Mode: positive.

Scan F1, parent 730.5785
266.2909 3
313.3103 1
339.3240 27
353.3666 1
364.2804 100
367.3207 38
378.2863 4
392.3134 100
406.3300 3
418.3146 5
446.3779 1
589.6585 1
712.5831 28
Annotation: Ion formula probably C41H81NO7P+. This scan alone may not settle the call. Retention time: 23.0 min.

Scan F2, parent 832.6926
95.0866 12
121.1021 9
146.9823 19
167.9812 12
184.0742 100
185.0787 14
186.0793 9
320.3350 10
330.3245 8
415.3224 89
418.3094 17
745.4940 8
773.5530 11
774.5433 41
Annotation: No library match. No formula scored well. Small ions: 121.1021 C9H13+. Retention time: 23.0 min.

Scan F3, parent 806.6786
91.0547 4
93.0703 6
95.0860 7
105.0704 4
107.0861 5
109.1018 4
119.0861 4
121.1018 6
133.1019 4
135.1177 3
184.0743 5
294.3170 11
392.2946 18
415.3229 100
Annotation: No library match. No formula scored well. Small ions: 121.1018 C9H13+, 95.0860 C7H11+, 93.0703 C7H9+. Retention time: 23.0 min.

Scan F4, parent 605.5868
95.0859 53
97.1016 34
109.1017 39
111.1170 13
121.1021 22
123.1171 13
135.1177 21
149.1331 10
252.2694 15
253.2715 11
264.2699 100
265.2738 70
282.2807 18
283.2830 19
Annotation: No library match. No formula scored well. Small ions: 149.1331 C11H17+, 135.1177 C10H15+, 123.1171 C9H15+, 121.1021 C9H13+, 111.1170 C8H15+, 109.1017 C8H13+, 97.1016 C7H13+, 95.0859 C7H11+. Retention time: 23.0 min.

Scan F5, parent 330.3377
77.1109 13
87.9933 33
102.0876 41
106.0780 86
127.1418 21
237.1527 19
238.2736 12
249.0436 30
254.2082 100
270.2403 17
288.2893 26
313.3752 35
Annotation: Ion formula probably C20H44NO2+. This scan alone may not settle the call. Much of the strong signal is not assigned to this ion. Retention time: 23.0 min.

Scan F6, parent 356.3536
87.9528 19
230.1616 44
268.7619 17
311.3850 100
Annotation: Composition C22H46NO2+; not identified further. Much of the strong signal is not assigned to this ion. Retention time: 22.9 min.

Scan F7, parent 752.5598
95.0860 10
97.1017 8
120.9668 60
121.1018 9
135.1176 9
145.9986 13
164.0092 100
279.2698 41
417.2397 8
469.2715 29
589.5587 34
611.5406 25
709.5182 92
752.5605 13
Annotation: Ion formula probably C41H80NNaO7P+. Likely class: Glycerophospholipids. This scan alone may not settle the call. Retention time: 23.1 min.
Assigned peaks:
- 95.0860: C7H11+
- 97.1017: C7H13+
- 121.1018: C9H13+
- 135.1176: C10H15+
- 145.9986: C2H6NNaO3P+
- 164.0092: C2H8NNaO4P+
- 279.2698: C19H35O+
- 417.2397: C19H39NaO6P+
- 469.2715: C23H43NaO6P+
- 589.5587: C39H73O3+
- 611.5406: C39H72NaO3+
- 709.5182: C39H75NaO7P+ (C2H5N lost)
- 752.5605: C41H80NNaO7P+ precursor

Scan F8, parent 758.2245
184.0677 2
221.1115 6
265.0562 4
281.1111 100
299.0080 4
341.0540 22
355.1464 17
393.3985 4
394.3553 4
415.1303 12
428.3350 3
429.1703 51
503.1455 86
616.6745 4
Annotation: Likely siloxane background ion. This scan alone may not settle the call. Retention time: 23.0 min.

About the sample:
Organism or sample type: Homo sapiens
Mass spectrometer: LTQ Orbitrap Velos
Strain: HEK293T
Time: 48 h
Material: cells
Treatment: viral protein orf6 plasmid
Title: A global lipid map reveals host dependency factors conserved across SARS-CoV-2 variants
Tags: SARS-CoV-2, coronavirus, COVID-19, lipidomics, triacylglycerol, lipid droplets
